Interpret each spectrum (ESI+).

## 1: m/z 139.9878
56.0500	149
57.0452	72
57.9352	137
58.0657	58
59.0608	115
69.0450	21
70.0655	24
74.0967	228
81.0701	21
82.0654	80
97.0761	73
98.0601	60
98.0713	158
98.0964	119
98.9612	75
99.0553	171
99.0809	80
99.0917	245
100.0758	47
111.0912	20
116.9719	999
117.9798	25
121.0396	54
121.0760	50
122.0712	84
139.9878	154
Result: Probably not a sample metabolite as such: nickel adduct ion, NiC4H6N2+. (p = 0.60). RT 7.0 min.

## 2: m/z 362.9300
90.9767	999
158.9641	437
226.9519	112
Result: Probably not a sample metabolite as such: salt cluster ion, C2H9O10SNa6+. (p = 0.97). RT 7.1 min.

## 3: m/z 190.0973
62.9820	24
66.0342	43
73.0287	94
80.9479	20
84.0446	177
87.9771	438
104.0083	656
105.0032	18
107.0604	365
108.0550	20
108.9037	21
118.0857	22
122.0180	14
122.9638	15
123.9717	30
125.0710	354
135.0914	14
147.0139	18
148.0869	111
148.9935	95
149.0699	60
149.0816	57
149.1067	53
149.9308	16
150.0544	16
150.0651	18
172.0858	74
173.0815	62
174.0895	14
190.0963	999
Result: Best ion formula, uncertain: C10H12N3O+. RT 7.1 min.

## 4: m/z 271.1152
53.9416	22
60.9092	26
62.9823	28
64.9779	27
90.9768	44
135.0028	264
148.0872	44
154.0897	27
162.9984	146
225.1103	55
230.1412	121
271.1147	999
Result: Reads as inorganic or metal-containing ion. This scan alone may not settle the call. (p = 0.75). RT 7.1 min.

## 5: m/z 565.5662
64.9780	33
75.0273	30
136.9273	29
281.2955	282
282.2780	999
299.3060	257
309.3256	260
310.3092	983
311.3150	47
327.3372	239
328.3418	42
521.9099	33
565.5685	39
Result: [M+H]+ of C36H72N2O2; probably N-[2-(hexadecanoylamino)ethyl]octadecanamide, CCCCCCCCCCCCCCCCCC(=O)NCCNC(=O)CCCCCCCCCCCCCCC or a near isomer. Class: Fatty Acyls. (p = 0.73). RT 7.1 min.
Chance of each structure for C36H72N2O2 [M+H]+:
- N-[2-(hexadecanoylamino)ethyl]octadecanamide, CCCCCCCCCCCCCCCCCC(=O)NCCNC(=O)CCCCCCCCCCCCCCC (73%)
- other (27%)
Peak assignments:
- m/z 281.2955 C18H37N2+
- m/z 282.2780 C18H36NO+
- m/z 299.3060 C18H39N2O+
- m/z 309.3256 C20H41N2+
- m/z 310.3092 C20H40NO+
- m/z 327.3372 C20H43N2O+
- m/z 565.5685 C36H73N2O2+ (precursor)

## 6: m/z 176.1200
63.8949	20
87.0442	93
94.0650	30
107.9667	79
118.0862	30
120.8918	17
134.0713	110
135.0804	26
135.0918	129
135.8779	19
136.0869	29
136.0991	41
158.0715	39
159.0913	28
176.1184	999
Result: Best ion formula, uncertain: C10H14N3+. (p = 0.84). RT 7.1 min.
Peak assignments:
- m/z 94.0650 C6H8N+ (C4H6N2 lost)
- m/z 134.0713 C7H8N3+ (C3H6 lost)
- m/z 135.0918 C8H11N2+ (C2H3N lost)
- m/z 136.0869 C7H10N3+ (C3H4 lost)
- m/z 136.0991 C8H12N2+•
- m/z 159.0913 C10H11N2+ (NH3 lost)
- m/z 176.1184 C10H14N3+ (precursor)

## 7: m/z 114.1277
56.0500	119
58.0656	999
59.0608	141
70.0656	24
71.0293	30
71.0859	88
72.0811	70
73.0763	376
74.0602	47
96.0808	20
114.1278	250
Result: Ion C7H16N+, likely [M+H]+ of C7H15N; structure open. (p = 0.75). RT 7.1 min.
Chance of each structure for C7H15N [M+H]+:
- N-ethenyl-3-methylbutan-1-amine, C=CNCCC(C)C (6%)
- 1-(3-methylbutyl)aziridine, CC(C)CCN1CC1 (5%)
- other (89%)
Peak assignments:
- m/z 56.0500 C3H6N+ (C4H10 lost)
- m/z 58.0656 C3H8N+ (C4H8 lost)
- m/z 71.0859 C5H11+ (C2H5N lost)
- m/z 72.0811 C4H10N+ (C3H6 lost)
- m/z 114.1278 C7H16N+ (precursor)

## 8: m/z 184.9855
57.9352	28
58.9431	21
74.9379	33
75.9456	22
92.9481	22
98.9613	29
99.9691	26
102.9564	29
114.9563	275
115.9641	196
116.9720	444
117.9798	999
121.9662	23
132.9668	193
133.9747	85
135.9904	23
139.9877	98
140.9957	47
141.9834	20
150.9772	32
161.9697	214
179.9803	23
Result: Reads as inorganic or metal-containing ion. (p = 0.80). RT 7.1 min.

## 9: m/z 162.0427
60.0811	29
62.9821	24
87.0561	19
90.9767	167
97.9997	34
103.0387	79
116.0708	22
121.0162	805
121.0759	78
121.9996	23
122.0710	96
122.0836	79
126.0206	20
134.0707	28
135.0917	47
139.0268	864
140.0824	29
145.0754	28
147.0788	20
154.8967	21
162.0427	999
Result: No annotation. RT 7.2 min.

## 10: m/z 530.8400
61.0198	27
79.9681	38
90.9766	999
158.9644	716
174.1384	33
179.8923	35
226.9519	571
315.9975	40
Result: Probably not a sample metabolite as such: salt cluster ion, C5H9O12Cl2Na7K+. (p = 0.85). RT 7.2 min.

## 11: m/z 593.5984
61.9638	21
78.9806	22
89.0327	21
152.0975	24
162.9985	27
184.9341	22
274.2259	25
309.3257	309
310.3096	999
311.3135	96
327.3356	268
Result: [M+H]+ of C38H76N2O2; probably CCCCCCCCCCCCCCCCCC(=O)NCCNC(=O)CCCCCCCCCCCCCCCCC or a near isomer. Class: Fatty Acyls. (p = 0.75). RT 7.2 min.
Chance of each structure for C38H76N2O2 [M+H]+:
- CCCCCCCCCCCCCCCCCC(=O)NCCNC(=O)CCCCCCCCCCCCCCCCC (75%)
- other (25%)
Peak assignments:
- m/z 309.3257 C20H41N2+
- m/z 310.3096 C20H40NO+
- m/z 327.3356 C20H43N2O+

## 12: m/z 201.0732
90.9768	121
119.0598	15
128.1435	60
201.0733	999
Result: Best ion formula, uncertain: C8H10N4NaO+. Another ion of the same compound would help confirm this. RT 7.2 min.

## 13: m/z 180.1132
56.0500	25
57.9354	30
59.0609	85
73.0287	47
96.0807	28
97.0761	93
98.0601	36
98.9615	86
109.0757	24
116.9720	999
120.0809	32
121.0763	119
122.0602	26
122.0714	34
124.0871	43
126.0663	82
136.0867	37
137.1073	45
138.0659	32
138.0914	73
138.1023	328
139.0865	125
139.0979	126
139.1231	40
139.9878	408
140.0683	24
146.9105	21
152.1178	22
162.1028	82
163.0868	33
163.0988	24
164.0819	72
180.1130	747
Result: Ion C9H14N3O+, likely [M+H]+ of C9H13N3O; structure open. RT 7.2 min.

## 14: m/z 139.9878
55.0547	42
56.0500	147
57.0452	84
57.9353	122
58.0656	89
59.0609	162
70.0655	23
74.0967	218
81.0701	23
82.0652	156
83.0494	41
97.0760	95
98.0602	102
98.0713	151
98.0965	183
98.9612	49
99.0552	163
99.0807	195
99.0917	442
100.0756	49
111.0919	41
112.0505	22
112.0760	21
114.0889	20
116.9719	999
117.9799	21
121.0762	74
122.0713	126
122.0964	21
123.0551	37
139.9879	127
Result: Unassigned. RT 7.2 min.

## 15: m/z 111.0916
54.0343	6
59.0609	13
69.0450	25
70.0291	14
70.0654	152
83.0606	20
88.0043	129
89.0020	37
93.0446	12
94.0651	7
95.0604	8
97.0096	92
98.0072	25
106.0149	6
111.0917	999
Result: Composition C6H11N2+; not identified further. RT 7.2 min.

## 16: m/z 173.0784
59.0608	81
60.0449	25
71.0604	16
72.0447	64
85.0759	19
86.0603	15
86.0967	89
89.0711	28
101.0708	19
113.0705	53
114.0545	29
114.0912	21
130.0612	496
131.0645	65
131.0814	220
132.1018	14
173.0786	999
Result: Fragments with one fitting formula: 131.0814 C5H11N2O2+, 114.0545 C5H8NO2+, 113.0705 C5H9N2O+. RT 7.3 min.

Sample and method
Source given for the study: environmental samples
Acquired on: Q Exactive
Preparation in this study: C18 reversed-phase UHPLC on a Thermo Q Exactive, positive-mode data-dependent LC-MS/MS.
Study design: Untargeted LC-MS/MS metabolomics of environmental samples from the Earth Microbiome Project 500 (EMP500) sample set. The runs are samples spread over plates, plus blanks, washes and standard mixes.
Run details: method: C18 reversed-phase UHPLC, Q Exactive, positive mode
Project: EMP 500 Metabolomics
Accession: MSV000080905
